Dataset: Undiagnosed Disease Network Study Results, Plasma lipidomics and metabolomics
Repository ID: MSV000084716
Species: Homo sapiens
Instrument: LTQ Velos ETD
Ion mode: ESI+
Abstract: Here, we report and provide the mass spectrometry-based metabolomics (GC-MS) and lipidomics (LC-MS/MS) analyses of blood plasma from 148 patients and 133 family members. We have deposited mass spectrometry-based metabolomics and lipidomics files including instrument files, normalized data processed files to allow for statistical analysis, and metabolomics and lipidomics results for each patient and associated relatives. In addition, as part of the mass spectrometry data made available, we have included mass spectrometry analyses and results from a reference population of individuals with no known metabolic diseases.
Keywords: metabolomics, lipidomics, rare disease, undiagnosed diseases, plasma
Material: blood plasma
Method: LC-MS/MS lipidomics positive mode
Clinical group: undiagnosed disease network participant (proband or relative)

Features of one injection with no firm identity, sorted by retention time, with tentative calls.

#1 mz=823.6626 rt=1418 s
big peaks (> 25 %): 640.600,641.603,764.593 [C43H84NNaO6P+ loss of C3H9N]
mid-size peaks (5–25 %): 146.982 [C2H5NaO4P+],765.595
small peaks (≤ 5 %): 600.608,618.618,823.667 [C46H93N2NaO6P+ precursor]
Call: C46H93N2NaO6P+; most likely C46H93N2O6P as [M+Na]+. No structure assigned. Confidence 0.90.

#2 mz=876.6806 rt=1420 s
big peaks (> 25 %): 184.008
mid-size peaks (5–25 %): 311.238 [C22H31O+],526.339 [C29H51O6P+•],590.494,816.618,817.585
small peaks (≤ 5 %): 542.321,601.436,795.666,796.708,825.775,859.685
Call: Ion formula probably C52H95NO7P+. This scan alone may not settle the call. Confidence 0.74.

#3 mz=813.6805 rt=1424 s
big peaks (> 25 %): 184.075 [C12H10NO+]
mid-size peaks (5–25 %): 689.743,753.702,754.745,795.816
small peaks (≤ 5 %): 628.613,651.818,796.794
Call: Lipid SM 42:2;O2 (C47H93N2O6P, [M+H]+); chains and positions are not fixed. This scan alone may not settle the call. Confidence 0.93.

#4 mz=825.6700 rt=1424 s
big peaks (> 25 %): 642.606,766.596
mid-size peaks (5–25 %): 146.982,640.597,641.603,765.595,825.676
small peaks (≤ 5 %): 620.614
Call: Probably SM 41:1;O2, C46H93N2O6P, as [M+Na]+. The selected precursor is its M+2 isotope peak. Confidence 0.77.

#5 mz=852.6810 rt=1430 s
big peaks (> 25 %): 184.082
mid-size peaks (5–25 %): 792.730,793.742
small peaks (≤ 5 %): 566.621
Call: Ion formula probably C50H95NO7P+. This scan alone may not settle the call.

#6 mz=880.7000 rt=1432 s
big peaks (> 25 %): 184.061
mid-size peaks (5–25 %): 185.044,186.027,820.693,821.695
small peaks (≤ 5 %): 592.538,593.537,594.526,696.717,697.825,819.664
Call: Ion formula probably C52H97NO7P+. The selected precursor is its M+2 isotope peak.

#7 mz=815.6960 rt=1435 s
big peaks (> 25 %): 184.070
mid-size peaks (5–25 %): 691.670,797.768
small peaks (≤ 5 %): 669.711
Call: The ion is C47H96N2O6P+.

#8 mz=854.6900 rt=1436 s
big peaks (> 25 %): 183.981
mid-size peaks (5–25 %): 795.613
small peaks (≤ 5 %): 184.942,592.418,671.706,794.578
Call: Ion formula probably C50H95NO7P+. The selected precursor is its M+2 isotope peak.

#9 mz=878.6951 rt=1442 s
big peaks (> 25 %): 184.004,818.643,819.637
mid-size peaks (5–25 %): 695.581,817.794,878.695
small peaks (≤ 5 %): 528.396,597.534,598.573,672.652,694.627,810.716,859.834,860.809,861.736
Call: Ion formula probably C52H97NO7P+. This scan alone may not settle the call.

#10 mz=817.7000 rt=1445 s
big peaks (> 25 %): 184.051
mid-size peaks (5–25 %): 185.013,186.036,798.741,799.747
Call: Ion formula probably C47H96N2O6P+. The selected precursor is its M+2 isotope peak.

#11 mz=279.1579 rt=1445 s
big peaks (> 25 %): 149.023 [C8H5O3+]
mid-size peaks (5–25 %): 262.180
Call: C16H23O4+; most likely C16H22O4 as [M+H]+. No structure assigned. Class: Benzene and substituted derivatives. Confidence 0.77.
Chance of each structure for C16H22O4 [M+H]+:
Dibutyl phthalate, CCCCOC(=O)c1ccccc1C(=O)OCCCC 0.28
Diisobutyl phthalate, CC(C)COC(=O)c1ccccc1C(=O)OCC(C)C 0.08
Octyl hydrogen phthalate, CCCCCCCCOC(=O)c1ccccc1C(=O)O 0.07
other 0.57

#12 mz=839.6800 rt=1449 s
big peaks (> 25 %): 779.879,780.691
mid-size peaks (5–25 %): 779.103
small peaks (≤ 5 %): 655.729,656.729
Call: Ion formula probably C47H95N2NaO6P+. The selected precursor is its M+2 isotope peak.

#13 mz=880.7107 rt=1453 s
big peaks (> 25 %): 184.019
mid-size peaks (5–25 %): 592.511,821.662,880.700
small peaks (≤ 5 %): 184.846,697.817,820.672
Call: The ion is C52H99NO7P+. This scan alone may not settle the call. Much of the strong signal is not assigned to this ion.

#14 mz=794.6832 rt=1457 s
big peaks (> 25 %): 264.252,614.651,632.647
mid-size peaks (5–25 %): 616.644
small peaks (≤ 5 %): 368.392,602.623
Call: The ion is C48H92NO7+. This scan alone may not settle the call. Much of the strong signal is not assigned to this ion.

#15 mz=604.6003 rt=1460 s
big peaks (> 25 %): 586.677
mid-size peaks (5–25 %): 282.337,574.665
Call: The ion is C40H78NO2+. This scan alone may not settle the call. Much of the strong signal is not assigned to this ion.

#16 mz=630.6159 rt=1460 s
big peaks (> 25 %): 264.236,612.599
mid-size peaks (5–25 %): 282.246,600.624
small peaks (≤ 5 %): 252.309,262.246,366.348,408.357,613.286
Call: Ion formula probably C42H80NO2+. This scan alone may not settle the call.

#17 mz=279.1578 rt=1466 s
big peaks (> 25 %): 149.023 [C8H5O3+]
mid-size peaks (5–25 %): 262.180
Call: C16H23O4+; most likely C16H22O4 as [M+H]+. No structure assigned. Confidence 0.98.
Chance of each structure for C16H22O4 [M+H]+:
Dibutyl phthalate, CCCCOC(=O)c1ccccc1C(=O)OCCCC 0.30
Diisobutyl phthalate, CC(C)COC(=O)c1ccccc1C(=O)OCC(C)C 0.11
MEHP, CCCCC(CC)COC(=O)c1ccccc1C(=O)O 0.07
Octyl hydrogen phthalate, CCCCCCCCOC(=O)c1ccccc1C(=O)O 0.05
other 0.47

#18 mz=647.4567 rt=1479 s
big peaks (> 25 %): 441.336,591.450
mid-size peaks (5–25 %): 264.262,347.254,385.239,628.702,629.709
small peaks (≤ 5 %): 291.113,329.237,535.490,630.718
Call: The ion is C42H64O3P+. This scan alone may not settle the call.

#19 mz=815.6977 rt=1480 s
big peaks (> 25 %): 184.016 [C7H7NO3P+]
mid-size peaks (5–25 %): 797.712,815.709
small peaks (≤ 5 %): 511.396,513.372,535.370,643.570
Call: Probably SM 42:1;O2, C47H95N2O6P, as [M+H]+. Confidence 0.83.

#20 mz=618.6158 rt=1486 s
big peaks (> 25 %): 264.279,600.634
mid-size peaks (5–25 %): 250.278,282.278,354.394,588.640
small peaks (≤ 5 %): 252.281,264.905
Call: The ion is C41H80NO2+. This scan alone may not settle the call. Much of the strong signal is not assigned to this ion.

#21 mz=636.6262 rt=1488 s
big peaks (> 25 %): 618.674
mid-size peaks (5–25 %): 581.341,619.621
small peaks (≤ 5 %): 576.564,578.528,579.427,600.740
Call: Ion formula probably C41H82NO3+. This scan alone may not settle the call. Much of the strong signal is not assigned to this ion.

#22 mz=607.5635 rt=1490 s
big peaks (> 25 %): 95.085 [C7H11+],607.565 [C39H75O4+ precursor]
mid-size peaks (5–25 %): 97.101 [C7H13+],109.101 [C8H13+],111.117 [C8H15+],123.117 [C9H15+],137.132 [C10H17+],249.258 [C18H33+],267.268 [C18H35O+]
small peaks (≤ 5 %): 96.089,110.104,124.120,125.132 [C9H17+],151.148 [C11H19+],165.164 [C12H21+],179.179 [C13H23+],193.195 [C14H25+],268.272
Call: The ion is C39H75O4+. Class: Glycerolipids. Confidence 1.00.

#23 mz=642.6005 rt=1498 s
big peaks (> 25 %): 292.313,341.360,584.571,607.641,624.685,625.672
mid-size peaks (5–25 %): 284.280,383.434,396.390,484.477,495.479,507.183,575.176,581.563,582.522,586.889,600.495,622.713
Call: Ion formula probably C39H80NO5+.

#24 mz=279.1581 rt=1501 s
big peaks (> 25 %): 149.023 [C8H5O3+]
mid-size peaks (5–25 %): 262.180
small peaks (≤ 5 %): 128.953
Call: C16H23O4+; most likely C16H22O4 as [M+H]+. No structure assigned. Confidence 0.98.
Chance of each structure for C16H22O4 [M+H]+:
Dibutyl phthalate, CCCCOC(=O)c1ccccc1C(=O)OCCCC 0.30
Diisobutyl phthalate, CC(C)COC(=O)c1ccccc1C(=O)OCC(C)C 0.11
MEHP, CCCCC(CC)COC(=O)c1ccccc1C(=O)O 0.07
Octyl hydrogen phthalate, CCCCCCCCOC(=O)c1ccccc1C(=O)O 0.05
other 0.47

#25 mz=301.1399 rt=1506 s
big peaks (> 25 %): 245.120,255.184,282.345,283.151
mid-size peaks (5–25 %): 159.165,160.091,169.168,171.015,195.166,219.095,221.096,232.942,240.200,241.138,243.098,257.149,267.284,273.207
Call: Ion formula probably C16H22NaO4+. This scan alone may not settle the call.
